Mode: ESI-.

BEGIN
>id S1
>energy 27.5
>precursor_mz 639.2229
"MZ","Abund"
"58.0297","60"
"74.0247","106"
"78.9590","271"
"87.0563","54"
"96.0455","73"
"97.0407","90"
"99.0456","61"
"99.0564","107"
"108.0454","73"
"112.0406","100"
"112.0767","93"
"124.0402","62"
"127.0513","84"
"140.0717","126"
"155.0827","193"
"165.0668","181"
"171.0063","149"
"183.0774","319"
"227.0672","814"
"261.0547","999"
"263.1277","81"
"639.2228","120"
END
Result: Low-mass fragments fit 155.0827 C7H11N2O2-, 140.0717 C7H10NO2-, 127.0513 C5H7N2O2-, 112.0767 C6H10NO-, 112.0406 C5H6NO2-, 108.0454 C6H6NO-, 99.0564 C4H7N2O-, 99.0456 C5H7O2-, 97.0407 C4H5N2O-, 96.0455 C5H6NO-, 87.0563 C3H7N2O-, 74.0247 C2H4NO2-, 58.0297 C2H4NO-.

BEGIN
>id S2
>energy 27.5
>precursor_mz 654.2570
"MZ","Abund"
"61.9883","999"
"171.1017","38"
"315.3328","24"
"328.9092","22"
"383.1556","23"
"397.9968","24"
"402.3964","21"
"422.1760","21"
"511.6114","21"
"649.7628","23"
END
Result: Unassigned.

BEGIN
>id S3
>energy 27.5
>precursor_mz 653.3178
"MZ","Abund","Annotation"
"99.0452","999","C5H7O2-"
"119.0501","93","C8H7O-"
"147.0815","193","C10H11O-"
"157.0655","86","C11H9O-"
"159.0816","341","C11H11O-"
"171.0813","102","C12H11O-"
"183.0817","122","C13H11O-"
"195.0816","84","C14H11O-"
"198.0681","108",""
"201.0554","81","C12H9O3-"
"201.0919","178","C13H13O2-"
"203.0714","275","C12H11O3-"
"209.1181","481","C12H17O3-"
"213.0920","313","C14H13O2-"
"219.1021","163",""
"227.1287","161","C12H19O4-"
"231.1024","213","C14H15O3-"
"245.0815","280",""
"249.1129","194",""
"257.0814","202",""
"275.0925","318","C15H15O5-"
"293.1032","314","C15H17O6-"
END
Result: Ion formula probably C33H49O13-. Estimated probability 0.61.

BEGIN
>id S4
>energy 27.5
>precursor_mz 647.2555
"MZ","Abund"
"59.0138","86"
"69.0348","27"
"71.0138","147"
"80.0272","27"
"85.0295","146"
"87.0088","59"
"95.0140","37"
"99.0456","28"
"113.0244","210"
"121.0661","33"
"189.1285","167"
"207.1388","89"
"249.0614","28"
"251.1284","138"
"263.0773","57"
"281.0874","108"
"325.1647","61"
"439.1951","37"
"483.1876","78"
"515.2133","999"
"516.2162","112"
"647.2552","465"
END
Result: Ion C29H43O16-, likely [M-H]- of C29H44O16; structure open.

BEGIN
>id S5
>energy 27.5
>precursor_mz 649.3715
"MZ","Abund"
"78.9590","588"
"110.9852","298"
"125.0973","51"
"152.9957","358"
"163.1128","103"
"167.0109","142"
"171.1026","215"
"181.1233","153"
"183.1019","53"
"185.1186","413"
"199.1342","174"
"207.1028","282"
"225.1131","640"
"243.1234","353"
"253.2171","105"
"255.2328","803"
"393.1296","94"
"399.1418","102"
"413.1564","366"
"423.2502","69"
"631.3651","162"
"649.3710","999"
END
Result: Low-mass fragments fit 125.0973 C8H13O-.

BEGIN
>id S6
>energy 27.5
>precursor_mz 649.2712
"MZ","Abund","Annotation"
"57.0345","28","C3H5O-"
"59.0138","179","C2H3O2-"
"71.0138","226","C3H3O2-"
"72.9931","47","C2HO3-"
"73.0295","25","C3H5O2-"
"75.0087","121","C2H3O3-"
"83.0139","28","C4H3O2-"
"85.0295","210","C4H5O2-"
"87.0088","63","C3H3O3-"
"89.0245","81","C3H5O3-"
"95.0139","41","C5H3O2-"
"96.9601","28",""
"99.0088","74","C4H3O3-"
"101.0244","49","C4H5O3-"
"103.0039","15","C3H3O4-"
"113.0245","241","C5H5O3-"
"249.0612","82",""
"267.0717","171",""
"273.0434","22",""
"399.2022","31",""
"631.2614","21","C29H43O15- (loss of H2O)"
"649.2711","999","C29H45O16- (precursor)"
END
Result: Ion C29H45O16-, likely [M-H]- of C29H46O16; structure open. Estimated probability 0.84.

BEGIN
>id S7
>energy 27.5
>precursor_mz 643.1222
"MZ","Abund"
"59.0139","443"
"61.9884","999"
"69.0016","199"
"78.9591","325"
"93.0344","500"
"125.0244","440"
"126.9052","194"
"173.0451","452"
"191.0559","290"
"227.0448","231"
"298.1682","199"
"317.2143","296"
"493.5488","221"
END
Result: Low-mass fragments fit 125.0244 C6H5O3-, 93.0344 C6H5O-, 59.0139 C2H3O2-. Often a marker: 93.0344 (phenolate); isomers are possible.

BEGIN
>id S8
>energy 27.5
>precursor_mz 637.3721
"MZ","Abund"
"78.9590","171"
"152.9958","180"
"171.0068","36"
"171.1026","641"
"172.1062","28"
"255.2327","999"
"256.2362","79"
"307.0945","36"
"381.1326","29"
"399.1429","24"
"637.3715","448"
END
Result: The ion is C31H58O11P-.

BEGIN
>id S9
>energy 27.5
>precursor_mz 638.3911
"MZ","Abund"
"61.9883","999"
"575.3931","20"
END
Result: Ion formula probably C34H56NO10-. Estimated probability 0.71.

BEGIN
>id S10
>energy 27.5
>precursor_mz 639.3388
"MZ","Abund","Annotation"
"59.0138","309","C2H3O2-"
"61.9883","358",""
"71.0138","280","C3H3O2-"
"85.0294","106","C4H5O2-"
"87.0087","118","C3H3O3-"
"89.0244","143","C3H5O3-"
"101.0244","208","C4H5O3-"
"113.0245","120","C5H5O3-"
"125.0975","166","C8H13O-"
"171.1027","939","C9H15O3-"
"209.1178","146",""
"211.1339","211","C12H19O3-"
"215.1436","106",""
"233.1544","374",""
"235.0814","145",""
"249.1494","514","C15H21O3-"
"385.2383","390",""
"403.2485","691",""
"421.2594","204",""
"621.3279","999","C33H49O11- (loss of H2O)"
"622.3293","167",""
"639.3381","713","C33H51O12- (precursor)"
END
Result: Ion formula probably C33H51O12-. Estimated probability 0.63.

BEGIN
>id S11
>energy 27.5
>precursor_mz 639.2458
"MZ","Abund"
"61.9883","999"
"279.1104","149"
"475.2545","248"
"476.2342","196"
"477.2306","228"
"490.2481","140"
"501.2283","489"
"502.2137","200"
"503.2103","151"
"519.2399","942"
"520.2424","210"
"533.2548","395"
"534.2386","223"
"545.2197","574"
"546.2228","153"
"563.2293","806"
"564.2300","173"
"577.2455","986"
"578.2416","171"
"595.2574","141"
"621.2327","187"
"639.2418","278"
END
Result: Formula candidates: C35H35N4O8- 0.25. Precursor loses CO2 to 595.2574.

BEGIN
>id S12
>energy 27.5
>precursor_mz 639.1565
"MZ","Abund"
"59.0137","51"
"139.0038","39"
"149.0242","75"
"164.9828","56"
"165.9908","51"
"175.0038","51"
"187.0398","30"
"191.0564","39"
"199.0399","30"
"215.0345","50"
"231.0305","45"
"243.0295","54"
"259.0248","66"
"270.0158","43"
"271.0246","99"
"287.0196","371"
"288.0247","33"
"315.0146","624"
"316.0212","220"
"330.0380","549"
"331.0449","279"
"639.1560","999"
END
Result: Ion C28H31O17-, likely [M-H]- of C28H32O17; structure open.

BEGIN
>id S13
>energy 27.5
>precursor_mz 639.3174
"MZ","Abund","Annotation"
"61.9883","65",""
"95.0504","31",""
"99.0453","70","C5H7O2-"
"107.0377","20",""
"111.0088","43","C5H3O3-"
"122.0612","75",""
"133.0660","35",""
"135.0818","71","C9H11O-"
"152.0717","87",""
"178.0636","29",""
"185.1331","22",""
"191.0559","58","C7H11O6-"
"201.1281","20",""
"203.1440","88","C14H19O-"
"247.1338","999","C15H19O3-"
"248.1376","61",""
"370.1562","20",""
"382.1200","21",""
"398.1501","41",""
"410.1505","24",""
"563.2258","104",""
"607.2213","42",""
END
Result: Ion formula probably C36H47O10-. Estimated probability 0.83.

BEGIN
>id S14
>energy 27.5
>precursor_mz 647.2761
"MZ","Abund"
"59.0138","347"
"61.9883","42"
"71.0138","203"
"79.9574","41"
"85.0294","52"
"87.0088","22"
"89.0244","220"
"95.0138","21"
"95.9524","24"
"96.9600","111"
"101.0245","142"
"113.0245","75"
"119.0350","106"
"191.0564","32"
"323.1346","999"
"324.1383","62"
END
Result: The ion is C26H47O18-.

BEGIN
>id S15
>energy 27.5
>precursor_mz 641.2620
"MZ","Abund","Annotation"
"59.0138","155","C2H3O2-"
"80.0506","97","C5H6N-"
"93.0346","140","C6H5O-"
"122.0612","460","C7H8NO-"
"134.0613","172","C8H8NO-"
"152.0718","567","C8H10NO2-"
"173.0458","113","C7H9O5-"
"191.0561","193","C7H11O6-"
"213.1035","410","C13H13N2O-"
"239.1188","206","C15H15N2O-"
"241.1345","220","C15H17N2O-"
"285.1244","830","C16H17N2O3-"
"293.1291","120",""
"323.1029","116","C15H17NO7-•"
"358.1553","273","C19H22N2O5-•"
"400.1665","205","C21H24N2O6-•"
"523.2345","151",""
"565.2454","999",""
"566.2498","162",""
"609.2351","998",""
"610.2394","185",""
"641.2627","242","C35H37N4O8- (precursor)"
END
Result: The ion is C35H37N4O8-. Estimated probability 1.00.

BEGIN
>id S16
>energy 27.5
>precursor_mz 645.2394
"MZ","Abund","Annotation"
"59.0138","173","C2H3O2-"
"71.0138","307","C3H3O2-"
"73.0295","74","C3H5O2-"
"85.0295","266","C4H5O2-"
"87.0088","121","C3H3O3-"
"89.0245","290","C3H5O3-"
"95.0137","65","C5H3O2-"
"103.0402","83","C4H7O3-"
"113.0244","366","C5H5O3-"
"149.0455","999","C5H9O5-"
"161.1336","245","C12H17-"
"187.1127","88","C13H15O-"
"205.0714","62","C8H13O6-"
"205.1233","183","C13H17O2-"
"257.1296","115",""
"263.0767","94",""
"281.0876","410",""
"301.1190","119",""
"469.2076","466",""
"495.1875","94","C24H31O11-"
"513.1979","341","C24H33O12-"
"645.2394","425","C29H41O16- (precursor)"
END
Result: Ion formula probably C29H41O16-. Estimated probability 0.57.

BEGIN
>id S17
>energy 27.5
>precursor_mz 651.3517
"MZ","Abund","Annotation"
"57.0344","37",""
"61.9882","29",""
"78.9591","586","O3P-"
"96.9695","56","H2O4P-"
"97.0657","130","C6H9O-"
"123.0814","66","C8H11O-"
"125.0972","939","C8H13O-"
"126.1004","41",""
"152.9958","999","C3H6O5P-"
"169.0864","28",""
"171.0063","87","C3H8O6P-"
"187.0976","947","C9H15O4-"
"188.1004","42",""
"227.0314","47",""
"245.0448","21",""
"323.0900","125",""
"397.1269","226","C15H26O10P-"
"398.1277","25",""
"415.1375","845","C15H28O11P-"
"416.1407","30",""
"651.3501","740","C31H56O12P- (precursor)"
END
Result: Ion formula probably C31H56O12P-.

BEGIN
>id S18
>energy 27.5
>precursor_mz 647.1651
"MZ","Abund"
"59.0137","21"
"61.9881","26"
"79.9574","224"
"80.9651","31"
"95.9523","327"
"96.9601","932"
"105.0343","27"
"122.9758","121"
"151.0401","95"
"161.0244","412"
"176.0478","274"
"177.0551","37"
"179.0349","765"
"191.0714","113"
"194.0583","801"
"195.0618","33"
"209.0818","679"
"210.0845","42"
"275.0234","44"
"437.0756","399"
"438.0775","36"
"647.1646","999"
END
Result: Low-mass fragments fit 151.0401 C8H7O3-.

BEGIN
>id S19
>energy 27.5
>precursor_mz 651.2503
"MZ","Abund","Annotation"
"59.0138","292","C2H3O2-"
"71.0138","149","C3H3O2-"
"75.0087","97","C2H3O3-"
"85.0295","153","C4H5O2-"
"87.0088","55","C3H3O3-"
"89.0243","44","C3H5O3-"
"95.0139","26",""
"96.9601","65",""
"99.0087","63","C4H3O3-"
"99.0451","27",""
"108.0218","79",""
"113.0245","200","C5H5O3-"
"149.0455","48","C5H9O5-"
"152.0113","132","C7H4O4-•"
"191.0564","97","C7H11O6-"
"207.1391","50","C13H19O2-"
"209.1176","47",""
"249.0614","88","C9H13O8-"
"267.0721","208","C9H15O9-"
"459.1857","27",""
"519.2081","999",""
"520.2106","124",""
END
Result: Ion C28H43O17-, likely [M-H]- of C28H44O17; structure open. Class: Fatty Acyls. Estimated probability 0.99.

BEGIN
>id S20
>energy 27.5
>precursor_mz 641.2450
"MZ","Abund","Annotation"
"59.0137","25",""
"71.0138","21",""
"85.0295","26",""
"108.0217","592","C6H4O2-•"
"109.0299","88","C6H5O2-"
"152.0115","999","C7H4O4-•"
"153.0197","43","C7H5O4-"
"163.0401","40","C9H7O3-"
"191.0560","29",""
"211.1340","22",""
"429.1038","142",""
"641.2449","970","C30H41O15- (precursor)"
END
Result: Ion C30H41O15-, likely [M-H]- of C30H42O15; structure open. Estimated probability 0.86.

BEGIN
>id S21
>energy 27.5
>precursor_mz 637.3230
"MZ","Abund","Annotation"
"59.0137","72","C2H3O2-"
"61.9883","112",""
"71.0138","67","C3H3O2-"
"122.0373","251","C7H6O2-•"
"135.0454","70","C8H7O2-"
"149.0607","193","C9H9O2-"
"161.0604","66","C10H9O2-"
"165.1283","175","C11H17O-"
"176.0842","965","C11H12O2-•"
"177.0892","64",""
"183.1389","408","C11H19O2-"
"190.0997","96",""
"191.1077","655","C12H15O2-"
"205.0866","57",""
"211.1334","63",""
"227.1285","174",""
"251.1283","79",""
"265.1442","532",""
"293.1391","232",""
"317.2121","169",""
"433.2591","394",""
"637.3228","999","C33H49O12- (precursor)"
END
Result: Ion formula probably C33H49O12-. Estimated probability 0.59.

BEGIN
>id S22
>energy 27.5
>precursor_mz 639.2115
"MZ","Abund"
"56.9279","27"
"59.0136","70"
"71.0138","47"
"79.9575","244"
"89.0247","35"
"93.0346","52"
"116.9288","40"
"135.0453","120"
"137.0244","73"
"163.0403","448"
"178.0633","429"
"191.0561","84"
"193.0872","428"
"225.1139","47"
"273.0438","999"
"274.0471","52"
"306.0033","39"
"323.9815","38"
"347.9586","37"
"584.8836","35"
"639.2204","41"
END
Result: Low-mass fragments fit 137.0244 C7H5O3-, 93.0346 C6H5O-, 59.0136 C2H3O2-.

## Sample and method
Organism listed for the study: Helianthus annuus
Mass spectrometer: Q Exactive
Title: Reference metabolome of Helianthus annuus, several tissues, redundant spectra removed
